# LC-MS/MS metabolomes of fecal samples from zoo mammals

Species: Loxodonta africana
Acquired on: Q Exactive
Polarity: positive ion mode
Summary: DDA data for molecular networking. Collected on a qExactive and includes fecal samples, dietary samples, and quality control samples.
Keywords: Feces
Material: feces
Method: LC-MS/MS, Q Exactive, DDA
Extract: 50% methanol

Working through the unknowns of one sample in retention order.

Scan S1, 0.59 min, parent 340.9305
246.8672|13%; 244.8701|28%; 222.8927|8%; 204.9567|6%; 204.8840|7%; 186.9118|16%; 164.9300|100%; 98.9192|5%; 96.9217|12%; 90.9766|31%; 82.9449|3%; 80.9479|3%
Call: Reads as inorganic or metal-containing ion.

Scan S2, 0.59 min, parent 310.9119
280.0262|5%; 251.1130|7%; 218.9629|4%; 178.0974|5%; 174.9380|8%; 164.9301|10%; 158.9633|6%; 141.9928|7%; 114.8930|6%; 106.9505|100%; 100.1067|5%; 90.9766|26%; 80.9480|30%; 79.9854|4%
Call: Reads as inorganic or metal-containing ion.

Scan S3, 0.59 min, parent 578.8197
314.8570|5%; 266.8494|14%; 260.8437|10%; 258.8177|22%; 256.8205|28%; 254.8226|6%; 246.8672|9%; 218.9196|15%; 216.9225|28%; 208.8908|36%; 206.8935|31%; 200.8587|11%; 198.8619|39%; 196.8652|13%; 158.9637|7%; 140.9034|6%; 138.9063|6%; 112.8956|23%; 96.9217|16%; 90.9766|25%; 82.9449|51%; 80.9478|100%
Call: Reads as inorganic or metal-containing ion.

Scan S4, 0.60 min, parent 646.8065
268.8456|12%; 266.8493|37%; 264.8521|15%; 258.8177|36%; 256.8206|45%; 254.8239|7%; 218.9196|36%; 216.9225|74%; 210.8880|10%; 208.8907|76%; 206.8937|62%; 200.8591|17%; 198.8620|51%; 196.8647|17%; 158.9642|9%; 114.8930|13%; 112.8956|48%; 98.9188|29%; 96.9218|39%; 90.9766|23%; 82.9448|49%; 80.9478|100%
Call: Reads as inorganic or metal-containing ion.

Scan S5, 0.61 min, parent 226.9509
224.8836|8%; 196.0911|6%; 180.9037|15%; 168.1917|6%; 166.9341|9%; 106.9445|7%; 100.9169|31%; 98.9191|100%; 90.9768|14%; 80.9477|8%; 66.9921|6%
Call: Reads as inorganic or metal-containing ion.

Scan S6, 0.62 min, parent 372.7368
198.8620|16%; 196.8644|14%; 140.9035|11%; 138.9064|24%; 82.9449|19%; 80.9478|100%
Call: Reads as inorganic or metal-containing ion.

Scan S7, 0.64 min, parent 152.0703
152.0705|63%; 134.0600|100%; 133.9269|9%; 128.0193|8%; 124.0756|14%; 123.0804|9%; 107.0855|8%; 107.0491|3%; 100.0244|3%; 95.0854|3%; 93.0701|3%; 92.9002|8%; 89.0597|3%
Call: Composition C8H10NO2+; not identified further.
Structure candidates for C8H11NO3 [M+H-H2O]+, most likely first: 0.30 pyridoxine, Cc1ncc(CO)c(CO)c1O | 0.70 other
Peak assignments: 124.0756 = C7H10NO+ (loss of CO) | 134.0600 = C8H8NO+ (loss of H2O) | 152.0705 = C8H10NO2+ (precursor)

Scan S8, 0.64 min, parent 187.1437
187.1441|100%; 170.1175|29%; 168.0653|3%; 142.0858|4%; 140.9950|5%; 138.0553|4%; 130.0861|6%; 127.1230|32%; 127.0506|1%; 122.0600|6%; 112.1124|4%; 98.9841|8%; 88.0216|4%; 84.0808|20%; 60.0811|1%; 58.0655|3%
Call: Ion C9H19N2O2+, likely [M+H]+ of C9H18N2O2; structure open. A better scan would help confirm this.
Structure candidates for C9H18N2O2 [M+H]+, most likely first: 0.40 2-[1-(3-aminopropyl)pyrrolidin-2-yl]acetic acid, NCCCN1CCCC1CC(=O)O | 0.60 other
Peak assignments: 58.0655 = C3H8N+ | 84.0808 = C5H10N+ | 112.1124 = C7H14N+ (loss of C2H5NO2) | 127.1230 = C7H15N2+ (loss of C2H4O2) | 130.0861 = C6H12NO2+ (loss of C3H7N) | 142.0858 = C7H12NO2+ (loss of C2H7N) | 170.1175 = C9H16NO2+ (loss of NH3) | 187.1441 = C9H19N2O2+ (precursor)

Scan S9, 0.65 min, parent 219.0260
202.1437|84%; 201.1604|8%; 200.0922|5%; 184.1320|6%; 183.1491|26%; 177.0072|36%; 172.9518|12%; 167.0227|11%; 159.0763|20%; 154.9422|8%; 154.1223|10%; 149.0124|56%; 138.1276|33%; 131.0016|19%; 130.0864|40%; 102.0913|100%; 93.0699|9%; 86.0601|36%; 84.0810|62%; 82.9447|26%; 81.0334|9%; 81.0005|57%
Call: Fragments with one fitting formula: 86.0601 C4H8NO+, 81.0334 C5H5O+. No confident formula. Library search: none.

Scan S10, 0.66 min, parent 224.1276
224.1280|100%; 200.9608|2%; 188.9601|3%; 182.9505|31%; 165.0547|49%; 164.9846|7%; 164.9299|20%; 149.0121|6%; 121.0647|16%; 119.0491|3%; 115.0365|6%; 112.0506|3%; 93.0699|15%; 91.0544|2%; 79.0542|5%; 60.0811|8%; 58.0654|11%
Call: Composition C12H18NO3+; not identified further. A better scan would help confirm this.
Peak assignments: 58.0654 = C3H8N+ | 60.0811 = C3H10N+ | 79.0542 = C6H7+ | 91.0544 = C7H7+ | 93.0699 = C7H9+ | 119.0491 = C8H7O+ | 121.0647 = C8H9O+ | 165.0547 = C9H9O3+ (loss of C3H9N) | 224.1280 = C12H18NO3+ (precursor)

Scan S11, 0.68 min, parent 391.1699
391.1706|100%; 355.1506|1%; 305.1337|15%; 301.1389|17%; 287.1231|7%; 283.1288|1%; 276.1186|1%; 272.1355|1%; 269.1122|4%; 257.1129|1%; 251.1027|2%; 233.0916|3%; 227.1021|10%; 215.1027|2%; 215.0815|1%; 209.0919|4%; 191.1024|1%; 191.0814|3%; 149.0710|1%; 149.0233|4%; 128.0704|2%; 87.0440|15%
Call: [M+H]+ of C16H26N2O9; a weak lead is O=C(O)CCCOC(CO)C(O)C(O)c1cnc(CC(O)C(O)CO)cn1 or something close to it.
Peak assignments: 87.0440 = C4H7O2+ | 128.0704 = C6H10NO2+ | 149.0233 = C8H5O3+ | 149.0710 = C8H9N2O+ | 191.0814 = C10H11N2O2+ | 191.1024 = C7H15N2O4+ | 209.0919 = C10H13N2O3+ | 215.0815 = C12H11N2O2+ | 215.1027 = C9H15N2O4+ | 227.1021 = C10H15N2O4+ | 257.1129 = C11H17N2O5+ | 269.1122 = C12H17N2O5+ | 283.1288 = C13H19N2O5+ | 287.1231 = C12H19N2O6+ | 301.1389 = C13H21N2O6+ (loss of C3H6O3) | 305.1337 = C12H21N2O7+ (loss of C4H6O2) | 355.1506 = C16H23N2O7+ (loss of 2 H2O) | 391.1706 = C16H27N2O9+ (precursor)

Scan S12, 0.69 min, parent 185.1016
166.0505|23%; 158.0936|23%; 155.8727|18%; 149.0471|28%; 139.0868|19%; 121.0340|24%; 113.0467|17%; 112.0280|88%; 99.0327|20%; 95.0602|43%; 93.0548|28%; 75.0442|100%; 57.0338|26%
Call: Composition C6H17O6+; not identified further. Another ion of the same compound would help confirm this.

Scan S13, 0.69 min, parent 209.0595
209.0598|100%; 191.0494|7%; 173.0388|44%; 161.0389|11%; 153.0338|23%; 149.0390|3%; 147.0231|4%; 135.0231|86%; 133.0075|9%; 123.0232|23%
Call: Likely calcium adduct ion: CaC8H13N2O2+. A better scan would help confirm this.

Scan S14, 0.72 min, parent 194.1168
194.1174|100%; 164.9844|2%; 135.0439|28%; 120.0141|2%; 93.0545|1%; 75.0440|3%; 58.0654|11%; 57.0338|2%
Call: [M]+ of C11H16NO2; a weak lead is (4-carboxyphenyl)methyl-trimethylazanium, C[N+](C)(C)Cc1ccc(C(=O)O)cc1 or something close to it.
Structure candidates for C11H16NO2 [M]+, most likely first: 0.48 (4-carboxyphenyl)methyl-trimethylazanium, C[N+](C)(C)Cc1ccc(C(=O)O)cc1 | 0.06 (3-carboxyphenyl)methyl-trimethylazanium, C[N+](C)(C)Cc1cccc(C(=O)O)c1 | 0.46 other
Peak assignments: 57.0338 = C3H5O+ | 58.0654 = C3H8N+ | 75.0440 = C3H7O2+ | 135.0439 = C8H7O2+ (loss of C3H9N) | 194.1174 = C11H16NO2+ (precursor)

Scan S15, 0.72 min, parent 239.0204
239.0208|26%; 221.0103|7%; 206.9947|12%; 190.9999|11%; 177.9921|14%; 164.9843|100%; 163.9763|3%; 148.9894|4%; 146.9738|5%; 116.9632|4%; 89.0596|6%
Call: Likely iron adduct ion: FeC6H15O6+.
